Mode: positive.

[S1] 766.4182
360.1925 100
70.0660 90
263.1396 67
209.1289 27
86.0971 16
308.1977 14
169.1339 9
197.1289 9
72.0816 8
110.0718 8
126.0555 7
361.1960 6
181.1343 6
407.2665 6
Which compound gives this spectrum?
By mass alone: 169.1339 C9H17N2O+, 126.0555 C6H8NO2+, 110.0718 C5H8N3+, 86.0971 C5H12N+. Often a marker: 86.0971 (leucine or isoleucine immonium); isomers are possible. Eluted at 12.1 min.

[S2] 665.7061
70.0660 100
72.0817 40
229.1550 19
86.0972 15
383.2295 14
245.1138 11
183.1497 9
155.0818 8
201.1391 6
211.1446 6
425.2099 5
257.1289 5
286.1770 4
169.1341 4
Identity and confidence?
By mass alone: 155.0818 C7H11N2O2+, 86.0972 C5H12N+. Eluted at 12.1 min.

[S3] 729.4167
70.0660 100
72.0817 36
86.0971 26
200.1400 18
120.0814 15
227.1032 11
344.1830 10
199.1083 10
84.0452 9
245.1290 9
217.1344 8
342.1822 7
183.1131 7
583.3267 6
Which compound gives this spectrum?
By mass alone: 120.0814 C8H10N+, 86.0971 C5H12N+, 84.0452 C4H6NO+. Often a marker: 120.0814 (phenylalanine immonium), 86.0971 (leucine or isoleucine immonium); isomers are possible. Eluted at 12.1 min.

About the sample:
Source: Yokenella regensburgei
Instrument: Q Exactive
Preparation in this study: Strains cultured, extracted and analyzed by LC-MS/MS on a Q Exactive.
Strain: BAC068
Study: Tiny Earth JGI strains Batch 1
Accession: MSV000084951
